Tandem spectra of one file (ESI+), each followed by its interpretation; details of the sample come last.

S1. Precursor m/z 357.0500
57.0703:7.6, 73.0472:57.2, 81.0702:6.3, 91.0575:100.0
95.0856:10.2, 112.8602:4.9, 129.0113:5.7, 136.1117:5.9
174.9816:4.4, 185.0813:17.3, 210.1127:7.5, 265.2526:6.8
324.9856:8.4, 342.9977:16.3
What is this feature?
Formula: undetermined. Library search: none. Eluted at 544 s.

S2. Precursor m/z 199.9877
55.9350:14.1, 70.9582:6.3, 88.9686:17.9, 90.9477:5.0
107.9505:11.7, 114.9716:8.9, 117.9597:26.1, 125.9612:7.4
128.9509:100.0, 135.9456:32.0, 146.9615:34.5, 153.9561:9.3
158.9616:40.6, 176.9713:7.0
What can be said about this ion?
Likely inorganic or metal-containing ion. Eluted at 547 s.

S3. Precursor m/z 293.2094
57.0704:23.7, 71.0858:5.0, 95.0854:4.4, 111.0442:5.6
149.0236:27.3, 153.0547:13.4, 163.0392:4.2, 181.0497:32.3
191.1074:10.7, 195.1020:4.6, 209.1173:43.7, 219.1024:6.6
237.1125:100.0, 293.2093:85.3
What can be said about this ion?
Composition C16H30NaO3+; not identified further. Another ion of the same compound would help confirm this. Eluted at 549 s.

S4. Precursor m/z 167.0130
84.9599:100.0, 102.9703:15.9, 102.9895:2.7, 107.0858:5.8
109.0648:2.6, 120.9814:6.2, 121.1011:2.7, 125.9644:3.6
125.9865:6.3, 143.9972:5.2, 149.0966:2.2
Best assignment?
Likely inorganic or metal-containing ion. Eluted at 550 s.

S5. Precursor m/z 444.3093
55.0548:22.3 C4H7+, 57.0704:49.0 C4H9+, 83.0859:31.1 C6H11+, 98.9845:9.7 H4O4P+
101.0963:27.1 C6H13O+, 119.0852:4.7 C9H11+, 131.9073:4.2, 141.8211:3.9
143.0107:9.9 C2H8O5P+, 199.0732:100.0 C6H16O5P+, 243.0992:5.3 C8H20O6P+, 299.1618:60.7 C12H28O6P+ (loss of C8H19NO)
399.2518:35.5 C18H40O7P+ (loss of C2H7N), 437.8824:4.6
Best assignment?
Ion C20H47NO7P+, likely [M+NH4]+ of C20H43O7P; structure open. Eluted at 550 s.

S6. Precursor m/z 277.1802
57.0705:9.7 C4H9+, 69.0700:2.2, 81.0705:2.3, 93.0702:2.0
95.0856:2.1, 121.1009:3.1, 131.0858:2.5, 135.1166:3.0
153.0912:2.0, 159.1169:2.5, 179.1066:11.3 C11H15O2+ (loss of C6H10O), 183.1168:3.1
235.1696:89.0 C15H23O2+ (loss of C2H2O), 277.1805:100.0 C17H25O3+ (precursor)
Identity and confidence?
[M+H]+ of C17H24O3; a weak lead is (2,6-ditert-butyl-4-formylphenyl) acetate, CC(=O)Oc1c(C(C)(C)C)cc(C=O)cc1C(C)(C)C or something close to it. Eluted at 553 s.
Candidates for C17H24O3 [M+H]+, with the chance of each: (2,6-ditert-butyl-4-formylphenyl) acetate, CC(=O)Oc1c(C(C)(C)C)cc(C=O)cc1C(C)(C)C: 0.38; (2,4-ditert-butyl-6-formylphenyl) acetate, CC(=O)Oc1c(C=O)cc(C(C)(C)C)cc1C(C)(C)C: 0.05; (3,6-ditert-butyl-2-formylphenyl) acetate, CC(=O)Oc1c(C(C)(C)C)ccc(C(C)(C)C)c1C=O: 0.03; CC(=O)OC=C1C=C(C(C)(C)C)C(=O)C(C(C)(C)C)=C1: 0.03; not listed: 0.51

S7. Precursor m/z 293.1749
57.0699:15.3 C4H9+, 111.0442:7.3 C6H7O2+ (loss of C11H18O2), 125.0598:2.2, 149.0235:5.5 C8H5O3+ (loss of C9H20O)
153.0547:13.6 C8H9O3+ (loss of C9H16O), 163.0391:4.5 C9H7O3+ (loss of C8H18O), 181.0497:34.0 C9H9O4+ (loss of C8H16), 181.1219:2.4
191.1067:9.0 C12H15O2+ (loss of C5H10O2), 195.1019:4.7 C11H15O3+ (loss of C6H10O), 209.1174:41.9 C12H17O3+ (loss of C5H8O), 219.1019:8.1 C13H15O3+ (loss of C4H10O)
237.1124:100.0 C13H17O4+ (loss of C4H8), 293.1755:63.3 C17H25O4+ (precursor)
Which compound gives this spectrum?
Ion C17H25O4+, likely [M+H]+ of C17H24O4; structure open. Eluted at 555 s.

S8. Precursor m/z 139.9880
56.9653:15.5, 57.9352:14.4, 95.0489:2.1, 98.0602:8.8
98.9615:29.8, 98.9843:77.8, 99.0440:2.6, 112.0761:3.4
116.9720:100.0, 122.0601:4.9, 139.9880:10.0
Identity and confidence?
Likely inorganic or metal-containing ion. Eluted at 559 s.

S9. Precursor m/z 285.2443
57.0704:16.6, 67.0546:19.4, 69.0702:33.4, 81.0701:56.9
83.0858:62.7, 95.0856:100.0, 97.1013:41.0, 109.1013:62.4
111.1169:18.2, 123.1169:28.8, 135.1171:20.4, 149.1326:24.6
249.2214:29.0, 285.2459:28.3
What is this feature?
Formula: undetermined. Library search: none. Eluted at 559 s.

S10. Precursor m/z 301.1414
57.0705:14.2 C4H9+, 69.0703:7.7 C5H9+, 71.0859:12.1 C5H11+, 81.0701:8.9 C6H9+
83.0857:9.2 C6H11+, 85.1013:5.1 C6H13+, 95.0856:6.6 C7H11+, 97.1010:5.9 C7H13+
109.1012:7.5 C8H13+ (loss of C8H9NaO4), 121.1010:5.4 C9H13+ (loss of C7H9NaO4), 135.1172:8.2 C10H15+ (loss of C6H7NaO4), 149.1326:5.3 C11H17+ (loss of C5H5NaO4)
247.2416:8.4, 301.1412:100.0 C16H22NaO4+ (precursor)
What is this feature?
Ion C16H22NaO4+, likely [M+Na]+ of C16H22O4; structure open. Eluted at 566 s.

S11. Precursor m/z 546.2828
60.0449:17.4 C2H6NO+, 67.0547:19.3 C5H7+, 71.0859:16.1 C5H11+, 81.0701:18.7 C6H9+
88.0394:100.0 C3H6NO2+, 89.0597:35.2 C4H9O2+, 93.0701:16.5 C7H9+, 95.0855:13.9 C7H11+
98.9840:21.8 H4O4P+, 106.0500:60.7 C3H8NO3+, 119.0855:20.4 C9H11+, 133.1013:17.9 C10H13+
173.0213:13.9 C3H10O6P+, 361.2758:26.0
What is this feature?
Tentatively the lipid LPS 20:4 (C26H44NO9P, [M+H]+). Eluted at 567 s.

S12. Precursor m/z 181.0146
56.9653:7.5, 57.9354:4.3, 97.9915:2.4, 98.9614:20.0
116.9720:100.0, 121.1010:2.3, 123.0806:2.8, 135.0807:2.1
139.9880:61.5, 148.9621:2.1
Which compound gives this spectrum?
Likely inorganic or metal-containing ion. Eluted at 573 s.

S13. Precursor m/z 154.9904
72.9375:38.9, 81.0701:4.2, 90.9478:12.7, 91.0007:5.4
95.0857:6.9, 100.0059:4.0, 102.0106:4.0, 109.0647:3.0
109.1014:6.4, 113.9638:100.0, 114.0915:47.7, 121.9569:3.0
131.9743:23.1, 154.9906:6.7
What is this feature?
Reads as iron adduct ion (FeC4H7N2O+). Eluted at 574 s.

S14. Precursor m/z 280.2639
55.0548:31.0 C4H7+, 67.0547:41.9 C5H7+, 69.0703:60.4 C5H9+, 81.0702:88.4 C6H9+ (loss of C12H25NO)
83.0858:54.9 C6H11+ (loss of C12H23NO), 95.0856:100.0 C7H11+ (loss of C11H23NO), 97.1013:40.3 C7H13+ (loss of C11H21NO), 109.1013:72.2 C8H13+ (loss of C10H21NO)
121.1013:33.7 C9H13+ (loss of C9H21NO), 123.1170:36.3 C9H15+ (loss of C9H19NO), 133.1014:28.7 C10H13+ (loss of C8H21NO), 245.2268:71.3 C18H29+ (loss of H2O + NH3)
263.2373:91.4 C18H31O+ (loss of NH3), 280.2639:77.8 C18H34NO+ (precursor)
Which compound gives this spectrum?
Tentatively the lipid FA 18:2 amide (C18H33NO, [M+H]+). Eluted at 584 s.

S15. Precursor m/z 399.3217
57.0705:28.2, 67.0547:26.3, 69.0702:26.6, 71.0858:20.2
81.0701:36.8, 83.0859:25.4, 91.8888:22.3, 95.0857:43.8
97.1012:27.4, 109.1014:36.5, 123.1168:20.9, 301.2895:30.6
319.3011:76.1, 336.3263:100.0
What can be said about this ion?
Formula: undetermined. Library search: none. Eluted at 585 s.

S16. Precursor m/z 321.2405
69.0702:8.1 C5H9+, 81.0701:9.8 C6H9+, 83.0856:8.1 C6H11+, 95.0856:13.4 C7H11+
97.1012:6.1 C7H13+, 107.0856:3.6 C8H11+, 109.1011:8.6 C8H13+, 123.1168:4.3 C9H15+ (loss of C9H19NaO3)
135.1165:4.0 C10H15+ (loss of C8H19NaO3), 149.1323:3.6 C11H17+ (loss of C7H17NaO3), 245.2257:10.8 C18H29+ (loss of H5NaO3), 263.2368:17.3 C18H31O+ (loss of H3NaO2)
280.2636:23.8, 321.2404:100.0 C18H34NaO3+ (precursor)
Which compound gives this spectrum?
Ion C18H34NaO3+, likely [M+Na]+ of C18H34O3; structure open. Class: Fatty Acyls. Another ion of the same compound would help confirm this. Eluted at 589 s.

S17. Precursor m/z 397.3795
57.0704:17.2 C4H9+, 67.0546:25.0 C5H7+, 69.0704:11.2 C5H9+, 81.0701:58.2 C6H9+
83.0857:11.7 C6H11+, 95.0856:66.1 C7H11+, 97.1014:10.8 C7H13+, 109.1014:40.4 C8H13+
121.1013:12.0 C9H13+, 123.1167:31.5 C9H15+, 137.1328:15.1 C10H17+, 317.2846:9.4
335.2946:100.0, 352.3209:84.9 C22H42NO2+ (loss of C2H7N)
What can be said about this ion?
Ion formula probably C24H49N2O2+. Another ion of the same compound would help confirm this. Eluted at 592 s.

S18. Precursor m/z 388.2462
105.0700:11.9 C8H9+, 106.0733:6.2, 121.1012:5.5 C9H13+, 149.0973:2.5 C10H13O+
166.1224:2.7 C10H16NO+, 176.1068:6.3 C11H14NO+, 194.1179:15.9 C11H16NO2+ (loss of C10H19NaO2), 212.1278:2.1 C11H18NO3+ (loss of C10H17NaO)
216.0994:2.6 C11H15NNaO2+ (loss of C10H20O2), 276.1220:15.1, 325.7555:2.1, 328.2256:4.0 C19H31NNaO2+ (loss of C2H4O2)
347.1949:2.9, 388.2462:100.0 C21H35NNaO4+ (precursor)
Which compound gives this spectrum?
Ion formula probably C21H35NNaO4+. Eluted at 592 s.

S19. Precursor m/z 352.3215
57.0705:35.7 C4H9+, 67.0547:46.6 C5H7+, 69.0704:32.9 C5H9+, 71.0860:25.9 C5H11+
81.0702:95.3 C6H9+, 83.0858:21.1 C6H11+, 95.0856:100.0 C7H11+, 97.1013:23.4 C7H13+
109.1012:65.9 C8H13+, 121.1010:26.6 C9H13+, 123.1170:34.9 C9H15+, 135.1171:21.4 C10H15+
335.2949:98.9 C22H39O2+ (loss of NH3), 352.3229:29.7 C22H42NO2+ (precursor)
Which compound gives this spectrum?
Tentatively the lipid FA 22:3 (C22H38O2, [M+NH4]+). Eluted at 597 s.

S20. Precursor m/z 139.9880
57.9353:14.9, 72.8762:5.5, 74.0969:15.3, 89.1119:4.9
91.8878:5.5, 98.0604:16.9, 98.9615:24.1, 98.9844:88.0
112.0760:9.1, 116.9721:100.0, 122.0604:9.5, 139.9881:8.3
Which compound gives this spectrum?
Likely inorganic or metal-containing ion. Eluted at 603 s.

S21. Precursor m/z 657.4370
71.0495:4.3 C4H7O+, 83.0494:15.0 C5H7O+, 101.0598:6.1 C5H9O2+, 107.0492:21.2 C7H7O+
149.0599:17.3 C9H9O2+, 161.0811:6.4 C7H13O4+, 163.1119:38.4 C11H15O+, 219.1747:13.9 C15H23O+
267.1231:100.0 C14H19O5+, 323.1858:76.0 C18H27O5+, 415.1758:17.0 C23H27O7+, 433.1866:5.3 C23H29O8+
471.2387:7.5 C27H35O7+ (loss of C12H26O), 527.3004:3.9
What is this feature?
Tentatively CC(C)(C)c1cc(CCC(=O)OCC(CO)(CO)COC(=O)CCc2cc(C(C)(C)C)c(O)c(C(C)(C)C)c2)cc(C(C)(C)C)c1O (C39H60O8, [M+H]+). Eluted at 607 s.
Candidates for C39H60O8 [M+H]+, with the chance of each: CC(C)(C)c1cc(CCC(=O)OCC(CO)(CO)COC(=O)CCc2cc(C(C)(C)C)c(O)c(C(C)(C)C)c2)cc(C(C)(C)C)c1O: 0.62; CC(C)(C)c1cc(CCC(=O)OCC(C)(COC(=O)CCc2cc(C(C)(C)C)c(O)c(C(C)(C)C)c2)C(O)O)cc(C(C)(C)C)c1O: 0.07; not listed: 0.31

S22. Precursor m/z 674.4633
83.0493:12.8 C5H7O+, 101.0598:6.0 C5H9O2+, 107.0492:14.7 C7H7O+ hydroxybenzyl, 149.0599:15.4 C9H9O2+
161.0810:5.5 C7H13O4+, 163.1119:28.1 C11H15O+, 219.1747:16.8 C15H23O+ (*Cc1cc(C(C)(C)C)c(O)c(C(C)(C)C)c1), 267.1230:100.0 C14H19O5+
323.1857:80.4 C18H27O5+, 415.1754:16.3, 433.1869:8.5 C23H29O8+, 471.2382:9.6
489.2490:4.6 C27H37O8+ (loss of C12H27N), 527.3011:7.2
Identity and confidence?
Likely CC(C)(C)c1cc(CCC(=O)OCC(CO)(CO)COC(=O)CCc2cc(C(C)(C)C)c(O)c(C(C)(C)C)c2)cc(C(C)(C)C)c1O (C39H60O8, [M+NH4]+). Eluted at 607 s.
Candidates for C39H60O8 [M+NH4]+, with the chance of each: CC(C)(C)c1cc(CCC(=O)OCC(CO)(CO)COC(=O)CCc2cc(C(C)(C)C)c(O)c(C(C)(C)C)c2)cc(C(C)(C)C)c1O: 0.77; not listed: 0.23

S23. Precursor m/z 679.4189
63.0729:5.2, 66.0828:5.3, 91.8874:12.5, 93.9524:6.3
115.9153:5.3, 161.0808:7.8 C7H13O4+, 163.1121:6.3 C11H15O+, 219.1744:54.7 C15H23O+
323.1874:10.6, 351.7970:6.8, 489.3997:7.1, 515.7051:7.4
679.4184:100.0 C39H60NaO8+ (precursor)
Which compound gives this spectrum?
Ion formula probably C39H60NaO8+. A better scan would help confirm this. Eluted at 607 s.
Candidates for C39H60O8 [M+Na]+, with the chance of each: CC(C)(C)c1cc(CCC(=O)OCC(CO)(CO)COC(=O)CCc2cc(C(C)(C)C)c(O)c(C(C)(C)C)c2)cc(C(C)(C)C)c1O: 0.24; not listed: 0.76

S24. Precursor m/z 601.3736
71.0495:5.8 C4H7O+, 83.0493:19.1 C5H7O+, 101.0598:7.7 C5H9O2+, 107.0492:29.8 C7H7O+
149.0599:20.1 C9H9O2+, 159.0806:5.2 C11H11O+, 161.0810:8.5 C7H13O4+, 163.1119:50.9 C11H15O+
219.1749:7.3 C15H23O+, 267.1230:100.0 C14H19O5+, 323.1857:68.8 C18H27O5+, 415.1757:17.1 C23H27O7+ (loss of C12H26O)
471.2386:6.2 C27H35O7+ (loss of C8H18O), 527.3016:3.1
Annotation?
Ion formula probably C35H53O8+. Eluted at 608 s.
Candidates for C35H52O8 [M+H]+, with the chance of each: CC(C)(C)c1cc(CCC(=O)OCC(CO)(CO)COC(=O)CCc2cc(C(C)(C)C)c(O)c(C(C)(C)C)c2)ccc1O (in silico): 0.16; not listed: 0.84

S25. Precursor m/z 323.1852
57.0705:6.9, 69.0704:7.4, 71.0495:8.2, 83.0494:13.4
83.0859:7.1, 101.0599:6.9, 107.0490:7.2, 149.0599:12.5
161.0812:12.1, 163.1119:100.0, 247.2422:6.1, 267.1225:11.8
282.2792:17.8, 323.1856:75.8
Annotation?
Precursor loses C4H8 to 267.1225. Tentative formulas, best first: C18H27O5+ 0.43. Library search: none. Eluted at 609 s.

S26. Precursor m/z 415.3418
57.0340:87.0 C3H5O+, 57.0704:48.4 C4H9+, 71.0859:52.6 C5H11+, 75.0444:100.0 C3H7O2+
81.0701:40.1 C6H9+, 83.0857:26.8 C6H11+, 85.1014:29.7 C6H13+, 95.0856:55.9 C7H11+
97.1013:27.8 C7H13+, 107.0493:41.4 C7H7O+, 109.1013:33.2 C8H13+, 111.1168:17.6 C8H15+
123.1171:18.3 C9H15+, 131.0705:27.5 C6H11O3+
What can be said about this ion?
Ion C24H47O5+, likely [M+H]+ of C24H46O5; structure open. Eluted at 610 s.
Candidates for C24H48O6 [M+H-H2O]+, with the chance of each: 3-(2,3-Dihydroxypropoxy)-2-hydroxypropyl stearate, CCCCCCCCCCCCCCCCCC(=O)OCC(O)COCC(O)CO: 0.11; [2-(2,3-dihydroxypropoxy)-3-hydroxypropyl] octadecanoate, CCCCCCCCCCCCCCCCCC(=O)OCC(CO)OCC(O)CO: 0.03; not listed: 0.86

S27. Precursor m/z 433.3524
57.0340:75.7 C3H5O+, 57.0704:54.3 C4H9+, 71.0859:56.7 C5H11+, 75.0444:88.0 C3H7O2+
81.0701:38.8 C6H9+, 85.1013:35.8 C6H13+, 95.0856:54.2 C7H11+, 97.1013:35.7 C7H13+
107.0492:25.9 C7H7O+, 109.1013:33.9 C8H13+, 131.0704:35.7 C6H11O3+, 267.1230:27.9
341.3054:100.0 C21H41O3+ (loss of C3H8O3), 415.3418:30.2 C24H47O5+ (loss of H2O)
Which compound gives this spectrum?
[M+H]+ of C24H48O6; a weak lead is 3-(2,3-Dihydroxypropoxy)-2-hydroxypropyl stearate, CCCCCCCCCCCCCCCCCC(=O)OCC(O)COCC(O)CO or something close to it. Class: Glycerolipids. Eluted at 610 s.
Candidates for C24H48O6 [M+H]+, with the chance of each: 3-(2,3-Dihydroxypropoxy)-2-hydroxypropyl stearate, CCCCCCCCCCCCCCCCCC(=O)OCC(O)COCC(O)CO: 0.58; [2-(2,3-dihydroxypropoxy)-3-hydroxypropyl] octadecanoate, CCCCCCCCCCCCCCCCCC(=O)OCC(CO)OCC(O)CO: 0.07; CCCCCCCCCCCCCCCCCC(=O)OC(CO)COCC(O)CO: 0.06; CC(C)CCCCCCCCCCCCCCC(=O)OCC(O)COCC(O)CO: 0.03; not listed: 0.26

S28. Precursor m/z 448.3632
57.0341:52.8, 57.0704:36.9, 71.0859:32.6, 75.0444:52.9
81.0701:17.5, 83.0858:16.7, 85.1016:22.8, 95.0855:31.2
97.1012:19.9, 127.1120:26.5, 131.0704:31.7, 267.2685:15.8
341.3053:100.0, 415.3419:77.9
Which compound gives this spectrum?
Tentative formulas, best first: C24H50NO6+ 0.70. The first would be C24H46O6 as [M+NH4]+. If C24H50NO6+: main product ions: 341.3053 C21H41O3+, 267.2685 C18H35O+, 131.0704 C6H11O3+, 127.1120 C8H15O+, 97.1012 C7H13+, 95.0855 C7H11+, 85.1016 C6H13+, 83.0858 C6H11+, 81.0701 C6H9+, 75.0444 C3H7O2+, 71.0859 C5H11+, 57.0704 C4H9+, 57.0341 C3H5O+. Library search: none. Eluted at 610 s.

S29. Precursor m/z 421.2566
57.0705:4.6 C4H9+, 71.0861:6.0 C5H11+, 95.0856:4.9 C7H11+, 125.0601:8.2 C7H9O2+
153.0551:32.2 C8H9O3+, 171.0653:62.1 C8H11O4+, 171.1392:7.2, 172.1431:4.8
227.1284:8.3 C12H19O4+ (loss of C10H19NaO2), 289.8575:6.4, 309.1317:5.9 C14H22NaO6+ (loss of C8H16), 361.2348:5.5 C20H34NaO4+ (loss of C2H4O2)
376.4262:4.3, 421.2566:100.0 C22H38NaO6+ (precursor)
What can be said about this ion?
Ion C22H38NaO6+, likely [M+Na]+ of C22H38O6; structure open. Eluted at 611 s.

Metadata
Sample origin: Mus musculus
MS platform: Q Exactive
Study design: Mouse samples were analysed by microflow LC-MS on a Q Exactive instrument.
Preparation in this study: Microflow LC on a Q Exactive.
Sample: method: microflow LC, Q Exactive
Project: 07192021 samples QE data
